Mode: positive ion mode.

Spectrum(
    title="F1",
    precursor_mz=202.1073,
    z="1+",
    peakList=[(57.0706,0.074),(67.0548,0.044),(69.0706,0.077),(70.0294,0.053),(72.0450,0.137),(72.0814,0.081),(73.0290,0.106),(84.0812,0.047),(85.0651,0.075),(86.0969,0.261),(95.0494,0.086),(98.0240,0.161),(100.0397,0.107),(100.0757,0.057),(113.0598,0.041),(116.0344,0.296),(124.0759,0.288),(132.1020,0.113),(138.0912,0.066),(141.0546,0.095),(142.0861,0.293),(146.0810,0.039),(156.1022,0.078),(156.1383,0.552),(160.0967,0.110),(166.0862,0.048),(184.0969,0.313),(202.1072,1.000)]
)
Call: [M+H-H2O]+ of C9H17NO5, probably pantothenic acid, CC(C)(CO)C(O)C(=O)NCCC(=O)O. Likely class: Organooxygen compounds. (p = 0.84). Observed at 32 s.
Peak formulas, by exact mass: 57.0706: C4H9+; 67.0548: C5H7+; 69.0706: C5H9+; 70.0294: C3H4NO+; 72.0450: C3H6NO+; 72.0814: C4H10N+; 73.0290: C3H5O2+; 84.0812: C5H10N+; 85.0651: C5H9O+; 86.0969: C5H12N+; 95.0494: C6H7O+; 98.0240: C4H4NO2+; 100.0397: C4H6NO2+; 100.0757: C5H10NO+; 113.0598: C6H9O2+; 116.0344: C4H6NO3+; 124.0759: C7H10NO+; 132.1020: C6H14NO2+; 138.0912: C8H12NO+; 141.0546: C7H9O3+; 142.0861: C7H12NO2+; 146.0810: C6H12NO3+; 156.1022: C8H14NO2+; 160.0967: C7H14NO3+; 166.0862: C9H12NO2+; 184.0969: C9H14NO3+; 202.1072: precursor
Chance of each structure for C9H17NO5 [M+H-H2O]+: 84% pantothenic acid, CC(C)(CO)C(O)C(=O)NCCC(=O)O; 16% other

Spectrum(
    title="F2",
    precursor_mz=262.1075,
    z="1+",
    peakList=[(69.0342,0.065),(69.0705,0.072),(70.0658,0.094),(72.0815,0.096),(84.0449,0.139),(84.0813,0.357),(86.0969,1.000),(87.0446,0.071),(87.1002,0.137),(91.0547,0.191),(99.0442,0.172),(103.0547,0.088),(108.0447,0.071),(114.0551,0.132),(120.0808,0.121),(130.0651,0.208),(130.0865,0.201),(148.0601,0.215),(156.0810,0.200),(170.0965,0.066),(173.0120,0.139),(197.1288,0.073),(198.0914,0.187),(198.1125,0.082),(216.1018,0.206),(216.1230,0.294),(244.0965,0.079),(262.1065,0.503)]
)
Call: Ion formula C14H16NO4+; adduct and structure open. Likely class: Carboxylic acids and derivatives. (p = 0.99). Observed at 32 s.
Peak formulas, by exact mass: 69.0342: C4H5O+; 69.0705: C5H9+; 70.0658: C4H8N+; 72.0815: C4H10N+; 84.0449: C4H6NO+; 84.0813: C5H10N+; 87.0446: C4H7O2+; 91.0547: C7H7+; 99.0442: C5H7O2+; 103.0547: C8H7+; 108.0447: C6H6NO+; 114.0551: C5H8NO2+; 120.0808: C8H10N+; 130.0651: C9H8N+; 130.0865: C6H12NO2+; 148.0601: C5H10NO4+; 156.0810: C11H10N+; 170.0965: C12H12N+; 198.0914: C13H12NO+; 216.1018: C13H14NO2+; 244.0965: C14H14NO3+; 262.1065: precursor

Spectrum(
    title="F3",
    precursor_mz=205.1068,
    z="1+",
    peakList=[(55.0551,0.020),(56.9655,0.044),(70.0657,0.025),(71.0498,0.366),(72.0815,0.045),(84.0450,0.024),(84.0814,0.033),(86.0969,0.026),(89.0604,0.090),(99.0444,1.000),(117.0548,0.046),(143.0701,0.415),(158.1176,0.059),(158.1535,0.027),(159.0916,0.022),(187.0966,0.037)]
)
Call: Formula candidates: C9H17O5+ (56% of fragment height). If right, neutral C9H16O5, [M+H]+. Assuming C9H17O5+: fragment formulas: 143.0701 C7H11O3+, 117.0548 C5H9O3+, 99.0444 C5H7O2+, 89.0604 C4H9O2+, 71.0498 C4H7O+. Observed at 33 s.

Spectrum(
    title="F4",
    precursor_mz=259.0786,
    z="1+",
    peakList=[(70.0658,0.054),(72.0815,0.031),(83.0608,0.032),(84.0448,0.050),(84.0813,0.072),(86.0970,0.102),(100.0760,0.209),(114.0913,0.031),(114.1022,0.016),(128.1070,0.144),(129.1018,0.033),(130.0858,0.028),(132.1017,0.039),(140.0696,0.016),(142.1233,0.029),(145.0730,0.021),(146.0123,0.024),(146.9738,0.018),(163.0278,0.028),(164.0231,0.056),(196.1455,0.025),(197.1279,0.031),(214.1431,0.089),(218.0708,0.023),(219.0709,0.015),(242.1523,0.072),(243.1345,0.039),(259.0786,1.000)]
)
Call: By mass alone: 100.0760 C5H10NO+. Observed at 33 s.

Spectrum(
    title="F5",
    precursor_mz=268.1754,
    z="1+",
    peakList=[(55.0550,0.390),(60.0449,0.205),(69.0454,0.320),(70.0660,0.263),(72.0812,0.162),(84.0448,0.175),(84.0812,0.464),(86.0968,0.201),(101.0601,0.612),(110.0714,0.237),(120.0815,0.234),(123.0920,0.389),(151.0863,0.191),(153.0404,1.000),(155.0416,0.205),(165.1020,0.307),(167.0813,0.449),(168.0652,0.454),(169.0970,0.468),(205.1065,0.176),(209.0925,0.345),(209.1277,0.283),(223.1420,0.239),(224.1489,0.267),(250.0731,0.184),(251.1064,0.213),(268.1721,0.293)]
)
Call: Tentative composition C11H26NO6+. This ion alone may not settle the call. (p = 0.69). Observed at 33 s.
Peak formulas, by exact mass: 55.0550: C4H7+; 60.0449: C2H6NO+; 70.0660: C4H8N+; 72.0812: C4H10N+; 84.0448: C4H6NO+; 84.0812: C5H10N+; 86.0968: C5H12N+; 101.0601: C5H9O2+; 120.0815: C8H10N+; 153.0404: C4H9O6+; 205.1065: C9H17O5+; 224.1489: C9H22NO5+

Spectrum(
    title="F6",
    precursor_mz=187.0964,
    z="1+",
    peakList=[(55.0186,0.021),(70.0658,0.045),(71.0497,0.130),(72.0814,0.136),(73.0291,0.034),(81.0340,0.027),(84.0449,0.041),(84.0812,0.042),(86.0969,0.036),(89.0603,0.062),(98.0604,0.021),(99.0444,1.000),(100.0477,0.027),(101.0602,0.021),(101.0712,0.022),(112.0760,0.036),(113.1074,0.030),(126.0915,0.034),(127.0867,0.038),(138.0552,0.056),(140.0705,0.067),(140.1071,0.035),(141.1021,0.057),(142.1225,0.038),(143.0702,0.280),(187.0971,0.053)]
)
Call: Tentatively 2-(2-hydroxyethoxy)ethyl 4-oxopentanoate, CC(=O)CCC(=O)OCCOCCO (C9H16O5, [M+H-H2O]+). (p = 0.62). Observed at 33 s.
Peak formulas, by exact mass: 71.0497: C4H7O+; 89.0603: C4H9O2+; 99.0444: C5H7O2+; 143.0702: C7H11O3+; 187.0971: precursor
Chance of each structure for C9H16O5 [M+H-H2O]+: 62% 2-(2-hydroxyethoxy)ethyl 4-oxopentanoate, CC(=O)CCC(=O)OCCOCCO; 38% other

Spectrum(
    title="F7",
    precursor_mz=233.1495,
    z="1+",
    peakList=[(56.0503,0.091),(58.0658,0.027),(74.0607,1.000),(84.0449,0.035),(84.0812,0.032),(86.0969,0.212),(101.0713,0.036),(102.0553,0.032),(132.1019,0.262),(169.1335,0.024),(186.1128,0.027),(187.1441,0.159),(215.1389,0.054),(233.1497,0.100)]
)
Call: Ion C10H21N2O4+, likely [M+H]+ of C10H20N2O4; structure open. Likely class: Carboxylic acids and derivatives. (p = 0.99). Observed at 34 s.
Peak formulas, by exact mass: 56.0503: C3H6N+; 74.0607: C3H8NO+; 86.0969: C5H12N+; 132.1019: C6H14NO2+; 187.1441: C9H19N2O2+; 215.1389: C10H19N2O3+; 233.1497: precursor
Chance of each structure for C10H20N2O4 [M+H]+: 30% Threonylleucine, CC(C)CC(NC(=O)C(N)C(C)O)C(=O)O; 10% Thr-Ile, CCC(C)C(NC(=O)C(N)C(C)O)C(=O)O; 60% other

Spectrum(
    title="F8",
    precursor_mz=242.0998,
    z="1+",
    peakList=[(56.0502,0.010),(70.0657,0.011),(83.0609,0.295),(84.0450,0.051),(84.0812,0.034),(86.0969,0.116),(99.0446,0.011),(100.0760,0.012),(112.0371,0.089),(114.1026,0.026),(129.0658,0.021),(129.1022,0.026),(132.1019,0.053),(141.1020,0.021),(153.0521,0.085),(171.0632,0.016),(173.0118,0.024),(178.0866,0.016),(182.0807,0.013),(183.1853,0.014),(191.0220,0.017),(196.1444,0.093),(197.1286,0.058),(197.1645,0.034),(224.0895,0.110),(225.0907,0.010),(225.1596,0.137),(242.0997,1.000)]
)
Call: Ion formula C9H17NNaO5+; adduct and structure open. Observed at 34 s.

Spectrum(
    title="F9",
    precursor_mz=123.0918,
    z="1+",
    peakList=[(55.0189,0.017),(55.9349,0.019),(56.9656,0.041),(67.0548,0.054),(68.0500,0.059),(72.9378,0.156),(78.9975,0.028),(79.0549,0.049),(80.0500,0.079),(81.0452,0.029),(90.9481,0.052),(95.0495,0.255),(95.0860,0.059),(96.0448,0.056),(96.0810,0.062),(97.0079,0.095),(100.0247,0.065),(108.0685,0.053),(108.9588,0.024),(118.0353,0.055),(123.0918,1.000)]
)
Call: Tentative composition C7H11N2+. May be an in-source fragment. Observed at 34 s.

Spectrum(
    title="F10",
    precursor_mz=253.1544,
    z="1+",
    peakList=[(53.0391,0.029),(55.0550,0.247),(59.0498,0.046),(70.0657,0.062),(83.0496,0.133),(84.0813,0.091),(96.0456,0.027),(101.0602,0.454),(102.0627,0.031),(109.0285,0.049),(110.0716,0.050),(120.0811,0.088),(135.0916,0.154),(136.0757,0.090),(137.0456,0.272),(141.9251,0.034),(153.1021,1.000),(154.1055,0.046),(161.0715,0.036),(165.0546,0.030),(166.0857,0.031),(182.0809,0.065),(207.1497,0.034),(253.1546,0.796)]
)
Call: Ion formula C13H21N2O3+; adduct and structure open. This scan alone may not settle the call. (p = 0.94). Observed at 35 s.
Peak formulas, by exact mass: 55.0550: C4H7+; 59.0498: C3H7O+; 70.0657: C4H8N+; 83.0496: C5H7O+; 84.0813: C5H10N+; 101.0602: C5H9O2+; 109.0285: C6H5O2+; 120.0811: C8H10N+; 135.0916: C8H11N2+; 136.0757: C8H10NO+; 153.1021: C8H13N2O+; 182.0809: C9H12NO3+; 253.1546: precursor

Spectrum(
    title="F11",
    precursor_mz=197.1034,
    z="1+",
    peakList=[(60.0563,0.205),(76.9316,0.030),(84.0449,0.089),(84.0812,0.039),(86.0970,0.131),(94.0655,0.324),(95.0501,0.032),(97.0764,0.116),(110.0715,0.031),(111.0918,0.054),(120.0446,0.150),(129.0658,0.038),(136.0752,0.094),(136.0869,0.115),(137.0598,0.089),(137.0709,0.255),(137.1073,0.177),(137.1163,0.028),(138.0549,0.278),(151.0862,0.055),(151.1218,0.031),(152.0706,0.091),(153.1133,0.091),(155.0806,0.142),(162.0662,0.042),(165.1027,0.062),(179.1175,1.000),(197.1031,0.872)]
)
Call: Tentative composition C8H13N4O2+. (p = 0.75). Observed at 35 s.
Peak formulas, by exact mass: 84.0449: C4H6NO+; 86.0970: C5H12N+; 94.0655: C6H8N+; 97.0764: C5H9N2+; 111.0918: C6H11N2+; 120.0446: C7H6NO+; 136.0869: C7H10N3+; 137.0709: C7H9N2O+; 138.0549: C7H8NO2+; 153.1133: C7H13N4+; 162.0662: C8H8N3O+; 197.1031: precursor

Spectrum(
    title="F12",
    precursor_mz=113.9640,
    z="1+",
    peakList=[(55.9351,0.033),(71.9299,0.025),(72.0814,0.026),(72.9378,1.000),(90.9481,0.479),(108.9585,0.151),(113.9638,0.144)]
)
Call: Probably not a sample metabolite as such: iron adduct ion, FeC2H4NO+. (p = 0.97). Observed at 35 s.

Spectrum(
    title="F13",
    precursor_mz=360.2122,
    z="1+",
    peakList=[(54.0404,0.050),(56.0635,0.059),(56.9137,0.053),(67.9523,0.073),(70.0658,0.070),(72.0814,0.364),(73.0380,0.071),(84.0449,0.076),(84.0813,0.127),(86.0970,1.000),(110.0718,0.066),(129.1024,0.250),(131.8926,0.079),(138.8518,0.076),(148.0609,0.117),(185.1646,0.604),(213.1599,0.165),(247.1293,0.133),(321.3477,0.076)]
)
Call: Tentatively Ile-Val-Glu, CCC(C)C(N)C(=O)NC(C(=O)NC(CCC(=O)O)C(=O)O)C(C)C or a related isomer (C16H29N3O6, [M+H]+). Likely class: Polypeptides. (p = 0.51). Observed at 36 s.
Peak formulas, by exact mass: 70.0658: C4H8N+; 72.0814: C4H10N+; 84.0449: C4H6NO+; 84.0813: C5H10N+; 86.0970: C5H12N+; 110.0718: C5H8N3+; 129.1024: C6H13N2O+; 148.0609: C5H10NO4+; 185.1646: C10H21N2O+; 213.1599: C11H21N2O2+; 247.1293: C10H19N2O5+
Chance of each structure for C16H29N3O6 [M+H]+: 18% Leu-Val-Glu, CC(C)CC(N)C(=O)NC(C(=O)NC(CCC(=O)O)C(=O)O)C(C)C; 9% Ile-Val-Glu, CCC(C)C(N)C(=O)NC(C(=O)NC(CCC(=O)O)C(=O)O)C(C)C; 4% Val-Leu-Glu, CC(C)CC(NC(=O)C(N)C(C)C)C(=O)NC(CCC(=O)O)C(=O)O; 69% other

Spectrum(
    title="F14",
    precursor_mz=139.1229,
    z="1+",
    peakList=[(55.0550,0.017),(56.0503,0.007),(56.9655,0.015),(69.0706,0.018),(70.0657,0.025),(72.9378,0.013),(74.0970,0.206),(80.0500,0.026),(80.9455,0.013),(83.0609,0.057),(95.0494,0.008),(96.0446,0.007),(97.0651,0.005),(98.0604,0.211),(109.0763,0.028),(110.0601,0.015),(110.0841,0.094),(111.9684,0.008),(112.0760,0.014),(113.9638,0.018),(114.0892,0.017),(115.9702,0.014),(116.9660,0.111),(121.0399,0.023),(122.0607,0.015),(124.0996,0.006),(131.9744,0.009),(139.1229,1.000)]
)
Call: Tentative composition C8H15N2+. (p = 0.89). Observed at 36 s.
Peak formulas, by exact mass: 55.0550: C4H7+; 69.0706: C5H9+; 70.0657: C4H8N+; 74.0970: C4H12N+; 80.0500: C5H6N+; 83.0609: C4H7N2+; 109.0763: C6H9N2+; 139.1229: precursor

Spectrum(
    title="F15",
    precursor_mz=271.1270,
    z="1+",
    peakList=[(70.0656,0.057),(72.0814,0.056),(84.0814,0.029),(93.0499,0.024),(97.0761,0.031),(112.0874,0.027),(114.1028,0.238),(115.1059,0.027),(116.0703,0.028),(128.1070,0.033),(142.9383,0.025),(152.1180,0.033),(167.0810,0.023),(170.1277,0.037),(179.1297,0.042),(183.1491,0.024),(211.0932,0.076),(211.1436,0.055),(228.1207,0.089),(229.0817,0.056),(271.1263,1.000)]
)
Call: Precursor loses HNCO to 228.1207. By mass alone: 152.1180 C8H14N3+, 128.1070 C7H14NO+, 116.0703 C5H10NO2+, 114.1028 C5H12N3+, 97.0761 C5H9N2+, 84.0814 C5H10N+, 72.0814 C4H10N+, 70.0656 C4H8N+. Possible markers: 70.0656 (proline immonium). Observed at 37 s.

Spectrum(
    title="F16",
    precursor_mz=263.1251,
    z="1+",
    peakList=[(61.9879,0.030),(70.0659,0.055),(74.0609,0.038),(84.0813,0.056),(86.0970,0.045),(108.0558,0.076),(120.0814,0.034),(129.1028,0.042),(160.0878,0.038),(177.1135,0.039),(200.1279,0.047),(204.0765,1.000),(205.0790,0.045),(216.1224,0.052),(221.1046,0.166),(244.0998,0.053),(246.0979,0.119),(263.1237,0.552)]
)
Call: Formula candidates: C11H15N6O2+ (65% of fragment height). Precursor loses NH3 to 246.0979. By mass alone: 108.0558 C5H6N3+, 84.0813 C5H10N+, 70.0659 C4H8N+. Observed at 38 s.

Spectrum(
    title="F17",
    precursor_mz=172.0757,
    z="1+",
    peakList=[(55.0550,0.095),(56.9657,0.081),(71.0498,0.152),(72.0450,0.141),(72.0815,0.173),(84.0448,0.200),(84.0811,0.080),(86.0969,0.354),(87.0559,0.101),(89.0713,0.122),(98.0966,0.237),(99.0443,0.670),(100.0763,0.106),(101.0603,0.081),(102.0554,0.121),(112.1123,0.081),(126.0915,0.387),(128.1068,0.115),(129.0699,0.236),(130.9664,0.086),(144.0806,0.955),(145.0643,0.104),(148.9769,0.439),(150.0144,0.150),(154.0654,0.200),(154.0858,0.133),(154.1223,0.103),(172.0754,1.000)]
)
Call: Ion formula C11H10NO+; adduct and structure open. Observed at 40 s.

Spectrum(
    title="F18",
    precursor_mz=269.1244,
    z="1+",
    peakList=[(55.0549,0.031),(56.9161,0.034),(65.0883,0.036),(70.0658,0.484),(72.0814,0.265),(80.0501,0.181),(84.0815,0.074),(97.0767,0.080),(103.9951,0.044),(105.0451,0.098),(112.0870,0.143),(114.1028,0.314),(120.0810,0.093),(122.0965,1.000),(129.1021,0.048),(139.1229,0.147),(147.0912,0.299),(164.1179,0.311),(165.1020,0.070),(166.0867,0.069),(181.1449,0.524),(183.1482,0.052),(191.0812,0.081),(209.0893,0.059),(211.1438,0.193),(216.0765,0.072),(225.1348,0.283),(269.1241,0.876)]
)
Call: Formula candidates: C11H17N4O4+ (95% of fragment height). If right, neutral C11H16N4O4, [M+H]+. Assuming C11H17N4O4+: fragments: 225.1348 C10H17N4O2+, 216.0765 C11H10N3O2+, 191.0812 C10H11N2O2+, 181.1449 C9H17N4+, 166.0867 C9H12NO2+, 165.1020 C9H13N2O+, 164.1179 C9H14N3+, 147.0912 C9H11N2+, 139.1229 C8H15N2+, 129.1021 C6H13N2O+, 122.0965 C8H12N+, 120.0810 C8H10N+, 114.1028 C5H12N3+, 112.0870 C5H10N3+, 105.0451 C6H5N2+, 97.0767 C5H9N2+, 84.0815 C5H10N+, 80.0501 C5H6N+, 72.0814 C4H10N+, 70.0658 C4H8N+. Precursor loses CO2 to 225.1348. Observed at 40 s.

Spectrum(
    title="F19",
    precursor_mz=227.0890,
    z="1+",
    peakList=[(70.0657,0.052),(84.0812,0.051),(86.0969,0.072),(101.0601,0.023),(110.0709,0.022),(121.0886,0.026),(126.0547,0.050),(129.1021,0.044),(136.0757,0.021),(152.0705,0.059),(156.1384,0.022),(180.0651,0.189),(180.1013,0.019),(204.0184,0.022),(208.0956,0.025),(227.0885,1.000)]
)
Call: By mass alone: 136.0757 C8H10NO+, 110.0709 C5H8N3+, 101.0601 C5H9O2+, 84.0812 C5H10N+, 70.0657 C4H8N+. Possible markers: 84.0812 (lysine or pipecolate immonium), 70.0657 (proline immonium). Observed at 40 s.

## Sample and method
Species: Rattus norvegicus
Instrument: Q Exactive
This injection: time: time point 3; extract: methanol-water methanol-water (1:1); sleep: sleep deprivation; treatment: prebiotic diet (GOS and polydextrose); material: feces; method: C18 reverse phase, positive mode, Q Exactive; latitude and longitude as deposited: 42.06 N, 87.67 W; strain: Sprague Dawley
Project: ONR Primary - Stool and Plasma
Keywords: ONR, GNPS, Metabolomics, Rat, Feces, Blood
